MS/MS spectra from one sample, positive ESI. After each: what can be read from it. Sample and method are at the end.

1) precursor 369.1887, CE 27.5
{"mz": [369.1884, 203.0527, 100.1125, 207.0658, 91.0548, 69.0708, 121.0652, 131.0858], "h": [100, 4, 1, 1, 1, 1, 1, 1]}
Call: Fragments with one fitting formula: 131.0858 C10H11+, 121.0652 C8H9O+, 100.1125 C6H14N+, 91.0548 C7H7+. No formula scored well. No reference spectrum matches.

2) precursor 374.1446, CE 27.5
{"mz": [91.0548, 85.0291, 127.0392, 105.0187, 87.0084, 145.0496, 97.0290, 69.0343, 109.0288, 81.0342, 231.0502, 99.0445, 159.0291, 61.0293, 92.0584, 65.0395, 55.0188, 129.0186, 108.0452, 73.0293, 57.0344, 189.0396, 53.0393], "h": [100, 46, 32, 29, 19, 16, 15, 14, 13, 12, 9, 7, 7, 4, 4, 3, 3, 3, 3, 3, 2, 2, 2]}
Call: [M+NH4]+ of C16H20O9; a weak lead is O=C(O)CC(=O)OCC1OC(OCc2ccccc2)C(O)C(O)C1O or something close to it. Class: Organooxygen compounds. (p = 0.56).
Candidates for C16H20O9 [M+NH4]+, with the chance of each: 56% O=C(O)CC(=O)OCC1OC(OCc2ccccc2)C(O)C(O)C1O; 44% other
Peaks: 231.0502 = C9H11O7+ (loss of C7H13NO2); 159.0291 = C6H7O5+; 145.0496 = C6H9O4+; 127.0392 = C6H7O3+; 109.0288 = C6H5O2+; 105.0187 = C3H5O4+; 99.0445 = C5H7O2+; 97.0290 = C5H5O2+; 91.0548 = C7H7+; 87.0084 = C3H3O3+; 85.0291 = C4H5O2+; 81.0342 = C5H5O+; 69.0343 = C4H5O+

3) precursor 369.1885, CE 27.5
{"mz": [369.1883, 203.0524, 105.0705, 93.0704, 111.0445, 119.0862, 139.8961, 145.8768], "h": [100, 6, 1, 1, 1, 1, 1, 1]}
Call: Tentative composition C17H30NaO7+. (p = 0.73).
Peaks: 369.1883 = precursor; 203.0524 = C6H12NaO6+ (loss of C11H18O); 119.0862 = C9H11+; 111.0445 = C6H7O2+; 105.0705 = C8H9+; 93.0704 = C7H9+

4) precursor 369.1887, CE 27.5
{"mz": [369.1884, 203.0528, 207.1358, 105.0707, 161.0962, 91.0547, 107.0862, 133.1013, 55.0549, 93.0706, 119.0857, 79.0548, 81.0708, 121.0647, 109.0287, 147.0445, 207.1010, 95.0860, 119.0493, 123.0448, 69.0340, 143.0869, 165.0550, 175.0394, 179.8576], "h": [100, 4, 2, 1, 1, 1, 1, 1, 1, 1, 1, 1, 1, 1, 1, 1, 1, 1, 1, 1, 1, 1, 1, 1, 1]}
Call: Mass differences fit C6H10O5 to 207.1358. Fragments with one fitting formula: 133.1013 C10H13+, 121.0647 C8H9O+, 119.0857 C9H11+, 109.0287 C6H5O2+, 107.0862 C8H11+, 95.0860 C7H11+, 91.0547 C7H7+, 79.0548 C6H7+, 69.0340 C4H5O+. Possible markers: 91.0547 (benzyl or tropylium). No formula scored well. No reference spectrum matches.

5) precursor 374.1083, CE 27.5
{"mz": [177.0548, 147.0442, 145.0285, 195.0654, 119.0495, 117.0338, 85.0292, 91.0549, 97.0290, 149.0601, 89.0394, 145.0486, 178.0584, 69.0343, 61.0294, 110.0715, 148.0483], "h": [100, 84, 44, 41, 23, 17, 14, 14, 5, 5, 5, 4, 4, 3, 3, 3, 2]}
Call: Tentative composition C15H20NO10+. (p = 0.61).
Peaks: 195.0654 = C10H11O4+ (loss of C5H9NO6); 177.0548 = C10H9O3+ (loss of C5H11NO7); 149.0601 = C9H9O2+; 147.0442 = C9H7O2+; 145.0285 = C9H5O2+; 119.0495 = C8H7O+; 117.0338 = C8H5O+; 97.0290 = C5H5O2+; 91.0549 = C7H7+; 89.0394 = C7H5+; 85.0292 = C4H5O2+

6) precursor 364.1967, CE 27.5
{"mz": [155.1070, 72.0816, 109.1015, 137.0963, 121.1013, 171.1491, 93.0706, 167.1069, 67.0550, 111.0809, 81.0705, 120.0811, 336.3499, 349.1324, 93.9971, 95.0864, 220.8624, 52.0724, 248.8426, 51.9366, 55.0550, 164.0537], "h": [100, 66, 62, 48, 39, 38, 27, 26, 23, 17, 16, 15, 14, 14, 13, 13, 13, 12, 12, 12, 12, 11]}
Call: Fragments with one fitting formula: 171.1491 C9H19N2O+, 167.1069 C10H15O2+, 155.1070 C9H15O2+, 137.0963 C9H13O+, 121.1013 C9H13+, 120.0811 C8H10N+, 111.0809 C7H11O+, 109.1015 C8H13+, 81.0705 C6H9+. Possible markers: 120.0811 (phenylalanine immonium). No formula scored well. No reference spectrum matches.

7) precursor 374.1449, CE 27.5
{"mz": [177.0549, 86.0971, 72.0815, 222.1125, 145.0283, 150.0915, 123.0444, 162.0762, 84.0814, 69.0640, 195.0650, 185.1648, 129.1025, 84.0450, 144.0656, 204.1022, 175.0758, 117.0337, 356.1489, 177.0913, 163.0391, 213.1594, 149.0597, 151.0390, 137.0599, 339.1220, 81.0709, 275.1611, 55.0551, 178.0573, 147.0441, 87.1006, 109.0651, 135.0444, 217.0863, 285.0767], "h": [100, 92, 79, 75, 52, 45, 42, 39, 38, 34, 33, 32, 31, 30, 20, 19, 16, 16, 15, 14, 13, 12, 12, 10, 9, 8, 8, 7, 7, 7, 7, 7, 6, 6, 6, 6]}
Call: Tentative composition C16H24NO9+. (p = 0.69).
Peaks: 285.0767 = C16H13O5+ (loss of H11NO4); 222.1125 = C12H16NO3+ (loss of C4H8O6); 217.0863 = C13H13O3+ (loss of C3H11NO6); 204.1022 = C12H14NO2+ (loss of C4H10O7); 195.0650 = C10H11O4+ (loss of C6H13NO5); 177.0913 = C11H13O2+ (loss of C5H11NO7); 177.0549 = C10H9O3+ (loss of C6H15NO6); 175.0758 = C11H11O2+ (loss of C5H13NO7); 163.0391 = C9H7O3+; 162.0762 = C6H12NO4+; 151.0390 = C8H7O3+; 150.0915 = C9H12NO+; 149.0597 = C9H9O2+; 147.0441 = C9H7O2+; 145.0283 = C9H5O2+; 137.0599 = C8H9O2+; 135.0444 = C8H7O2+; 123.0444 = C7H7O2+; 117.0337 = C8H5O+; 109.0651 = C7H9O+; 81.0709 = C6H9+; 55.0551 = C4H7+

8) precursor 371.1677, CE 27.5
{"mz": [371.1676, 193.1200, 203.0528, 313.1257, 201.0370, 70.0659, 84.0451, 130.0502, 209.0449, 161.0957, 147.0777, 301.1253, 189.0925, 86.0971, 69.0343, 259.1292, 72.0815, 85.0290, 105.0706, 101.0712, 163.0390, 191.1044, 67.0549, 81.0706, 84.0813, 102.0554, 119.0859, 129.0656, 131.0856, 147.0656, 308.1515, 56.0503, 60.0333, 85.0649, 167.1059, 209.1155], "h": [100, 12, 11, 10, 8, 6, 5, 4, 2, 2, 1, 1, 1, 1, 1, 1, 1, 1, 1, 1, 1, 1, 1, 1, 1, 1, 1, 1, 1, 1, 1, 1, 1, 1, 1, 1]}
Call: Fragments with one fitting formula: 147.0656 C6H11O4+, 131.0856 C10H11+, 130.0502 C5H8NO3+, 129.0656 C5H9N2O2+, 119.0859 C9H11+, 102.0554 C4H8NO2+, 101.0712 C4H9N2O+, 85.0290 C4H5O2+, 84.0813 C5H10N+. Ranked ion formulas (unconfirmed): C14H23N6O6+ 0.16. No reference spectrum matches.

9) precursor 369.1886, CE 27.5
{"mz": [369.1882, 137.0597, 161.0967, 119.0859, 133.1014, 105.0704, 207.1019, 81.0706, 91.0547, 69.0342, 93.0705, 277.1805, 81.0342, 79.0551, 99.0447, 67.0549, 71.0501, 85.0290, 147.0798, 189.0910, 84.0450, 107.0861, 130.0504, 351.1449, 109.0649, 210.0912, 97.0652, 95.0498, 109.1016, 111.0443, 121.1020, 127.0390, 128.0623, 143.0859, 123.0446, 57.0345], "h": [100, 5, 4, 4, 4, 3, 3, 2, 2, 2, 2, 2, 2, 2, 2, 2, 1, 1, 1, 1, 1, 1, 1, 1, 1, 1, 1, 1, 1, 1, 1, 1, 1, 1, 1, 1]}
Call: Fragments with one fitting formula: 143.0859 C11H11+, 133.1014 C10H13+, 130.0504 C5H8NO3+, 127.0390 C6H7O3+, 123.0446 C7H7O2+, 119.0859 C9H11+, 111.0443 C6H7O2+, 109.1016 C8H13+, 109.0649 C7H9O+, 107.0861 C8H11+, 105.0704 C8H9+, 99.0447 C5H7O2+, 97.0652 C6H9O+, 95.0498 C6H7O+, 93.0705 C7H9+, 91.0547 C7H7+, 85.0290 C4H5O2+, 84.0450 C4H6NO+. Possible markers: 91.0547 (benzyl or tropylium), 84.0450 (glutamate or glutamine fragment). No formula scored well. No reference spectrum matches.

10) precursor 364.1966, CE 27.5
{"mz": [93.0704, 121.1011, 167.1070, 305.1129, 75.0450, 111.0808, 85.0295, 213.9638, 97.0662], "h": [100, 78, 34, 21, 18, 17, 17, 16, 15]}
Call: [M+NH4]+ of C16H26O8; a weak lead is CC(=CCO)CCC=C(C)C(=O)OC1OC(CO)C(O)C(O)C1O or something close to it. (p = 0.55).
Peaks: 167.1070 = C10H15O2+ (loss of C6H15NO6); 121.1011 = C9H13+; 111.0808 = C7H11O+; 93.0704 = C7H9+; 85.0295 = C4H5O2+; 75.0450 = C3H7O2+

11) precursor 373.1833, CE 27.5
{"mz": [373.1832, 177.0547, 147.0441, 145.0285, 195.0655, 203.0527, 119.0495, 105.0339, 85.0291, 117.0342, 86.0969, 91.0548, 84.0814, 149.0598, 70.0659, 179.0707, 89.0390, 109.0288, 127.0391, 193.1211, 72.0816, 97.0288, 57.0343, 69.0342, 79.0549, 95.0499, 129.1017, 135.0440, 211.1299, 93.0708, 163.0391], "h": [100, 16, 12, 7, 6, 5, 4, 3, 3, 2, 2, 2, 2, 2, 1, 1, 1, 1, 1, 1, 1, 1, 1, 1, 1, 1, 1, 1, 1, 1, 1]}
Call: Fragments with one fitting formula: 127.0391 C6H7O3+, 109.0288 C6H5O2+, 91.0548 C7H7+, 89.0390 C7H5+, 86.0969 C5H12N+, 84.0814 C5H10N+. No formula scored well. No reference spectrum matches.

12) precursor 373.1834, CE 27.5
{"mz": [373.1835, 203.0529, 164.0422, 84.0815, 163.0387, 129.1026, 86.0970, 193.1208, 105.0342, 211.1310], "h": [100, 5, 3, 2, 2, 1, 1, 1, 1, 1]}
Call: Mass differences fit C6H10O5 to 211.1310, C6H12O6 to 193.1208. Fragments with one fitting formula: 129.1026 C6H13N2O+, 86.0970 C5H12N+. Possible markers: 86.0970 (leucine or isoleucine immonium). No formula scored well. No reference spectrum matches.

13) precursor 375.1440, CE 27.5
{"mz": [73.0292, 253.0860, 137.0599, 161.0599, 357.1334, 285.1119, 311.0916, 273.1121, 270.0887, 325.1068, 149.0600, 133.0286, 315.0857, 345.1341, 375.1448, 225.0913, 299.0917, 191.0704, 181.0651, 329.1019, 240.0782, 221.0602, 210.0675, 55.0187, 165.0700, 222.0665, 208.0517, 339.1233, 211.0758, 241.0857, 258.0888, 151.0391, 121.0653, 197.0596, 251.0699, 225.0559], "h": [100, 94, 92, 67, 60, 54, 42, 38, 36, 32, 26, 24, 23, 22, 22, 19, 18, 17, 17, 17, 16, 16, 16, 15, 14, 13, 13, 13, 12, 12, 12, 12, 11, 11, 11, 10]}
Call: C20H23O7+; most likely C20H22O7 as [M+H]+. No structure assigned. (p = 0.82).
Candidates for C20H22O7 [M+H]+, with the chance of each: 36% COc1cc(C2Oc3c(OC)cc(C(=O)CCO)cc3C2CO)ccc1O; 64% other
Peaks: 375.1448 = precursor; 357.1334 = C20H21O6+ (loss of H2O); 345.1341 = C19H21O6+ (loss of CH2O); 339.1233 = C20H19O5+ (loss of 2 H2O); 329.1019 = C18H17O6+ (loss of C2H6O); 325.1068 = C19H17O5+ (loss of CH6O2); 311.0916 = C18H15O5+ (loss of C2H8O2); 299.0917 = C17H15O5+ (loss of C3H8O2); 285.1119 = C17H17O4+ (loss of C3H6O3); 273.1121 = C16H17O4+ (loss of C4H6O3); 270.0887 = C16H14O4+•; 258.0888 = C15H14O4+•; 253.0860 = C16H13O3+ (loss of C4H10O4); 241.0857 = C15H13O3+ (loss of C5H10O4); 240.0782 = C15H12O3+•; 225.0913 = C15H13O2+ (loss of C5H10O5); 225.0559 = C14H9O3+ (loss of C6H14O4); 211.0758 = C14H11O2+ (loss of C6H12O5); 210.0675 = C14H10O2+•; 208.0517 = C14H8O2+•; 197.0596 = C13H9O2+ (loss of C7H14O5); 191.0704 = C11H11O3+ (loss of C9H12O4); 181.0651 = C13H9O+ (loss of C7H14O6); 165.0700 = C13H9+; 161.0599 = C10H9O2+; 151.0391 = C8H7O3+; 149.0600 = C9H9O2+; 137.0599 = C8H9O2+; 133.0286 = C8H5O2+; 121.0653 = C8H9O+; 73.0292 = C3H5O2+; 55.0187 = C3H3O+

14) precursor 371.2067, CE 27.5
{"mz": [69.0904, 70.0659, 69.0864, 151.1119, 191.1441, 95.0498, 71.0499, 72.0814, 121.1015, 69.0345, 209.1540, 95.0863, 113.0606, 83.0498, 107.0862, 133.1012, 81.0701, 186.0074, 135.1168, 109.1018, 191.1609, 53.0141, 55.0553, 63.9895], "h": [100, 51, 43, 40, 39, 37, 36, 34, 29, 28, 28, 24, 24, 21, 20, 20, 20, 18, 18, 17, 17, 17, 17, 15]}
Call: Mass differences fit C6H10O5 to 209.1540, C6H12O6 to 191.1441. Fragments with one fitting formula: 151.1119 C10H15O+, 135.1168 C10H15+, 133.1012 C10H13+, 121.1015 C9H13+, 109.1018 C8H13+, 107.0862 C8H11+, 81.0701 C6H9+. No formula scored well. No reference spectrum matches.

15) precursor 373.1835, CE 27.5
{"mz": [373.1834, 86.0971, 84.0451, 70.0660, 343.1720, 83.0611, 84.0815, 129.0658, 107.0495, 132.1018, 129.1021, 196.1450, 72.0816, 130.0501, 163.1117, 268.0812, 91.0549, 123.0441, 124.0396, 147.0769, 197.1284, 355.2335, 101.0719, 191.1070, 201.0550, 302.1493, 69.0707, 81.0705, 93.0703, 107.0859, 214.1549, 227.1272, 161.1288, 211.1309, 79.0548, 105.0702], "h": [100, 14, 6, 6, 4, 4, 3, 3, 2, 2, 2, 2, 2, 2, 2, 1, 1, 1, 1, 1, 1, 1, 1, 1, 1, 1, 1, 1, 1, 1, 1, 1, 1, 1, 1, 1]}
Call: Fragments with one fitting formula: 163.1117 C11H15O+, 161.1288 C7H17N2O2+, 147.0769 C5H11N2O3+, 132.1018 C6H14NO2+, 130.0501 C5H8NO3+, 129.1021 C6H13N2O+, 129.0658 C5H9N2O2+, 124.0396 C6H6NO2+, 123.0441 C7H7O2+, 107.0859 C8H11+, 107.0495 C7H7O+, 105.0702 C8H9+, 93.0703 C7H9+, 81.0705 C6H9+, 79.0548 C6H7+. No formula scored well. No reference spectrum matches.

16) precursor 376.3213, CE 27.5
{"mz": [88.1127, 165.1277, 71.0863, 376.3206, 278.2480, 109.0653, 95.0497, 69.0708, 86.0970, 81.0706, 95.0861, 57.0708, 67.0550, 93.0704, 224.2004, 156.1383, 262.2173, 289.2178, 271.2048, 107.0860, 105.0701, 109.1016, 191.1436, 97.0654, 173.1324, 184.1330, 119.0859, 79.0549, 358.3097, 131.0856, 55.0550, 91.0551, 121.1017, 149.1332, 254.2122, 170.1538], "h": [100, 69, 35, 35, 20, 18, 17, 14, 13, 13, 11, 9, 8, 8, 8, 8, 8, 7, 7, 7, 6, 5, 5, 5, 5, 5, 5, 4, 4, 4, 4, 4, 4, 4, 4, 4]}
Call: C24H42NO2+; most likely C24H41NO2 as [M+H]+. No structure assigned. (p = 0.75).
Peaks: 376.3206 = precursor; 278.2480 = C18H32NO+ (loss of C6H10O); 262.2173 = C17H28NO+ (loss of C7H14O); 224.2004 = C14H26NO+ (loss of C10H16O); 191.1436 = C13H19O+ (loss of C11H23NO); 184.1330 = C10H18NO2+ (loss of C14H24); 173.1324 = C13H17+; 165.1277 = C11H17O+; 156.1383 = C9H18NO+; 131.0856 = C10H11+; 119.0859 = C9H11+; 109.1016 = C8H13+; 109.0653 = C7H9O+; 107.0860 = C8H11+; 105.0701 = C8H9+; 97.0654 = C6H9O+; 95.0861 = C7H11+; 95.0497 = C6H7O+; 93.0704 = C7H9+; 91.0551 = C7H7+; 88.1127 = C5H14N+; 86.0970 = C5H12N+; 81.0706 = C6H9+; 79.0549 = C6H7+; 71.0863 = C5H11+; 69.0708 = C5H9+; 67.0550 = C5H7+; 57.0708 = C4H9+; 55.0550 = C4H7+

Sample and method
Organism listed for the study: Persicaria chinensis
Mass spectrometer: Q Exactive
Project: Reference metabolome of Persicaria chinensis, several tissues, redundant spectra removed
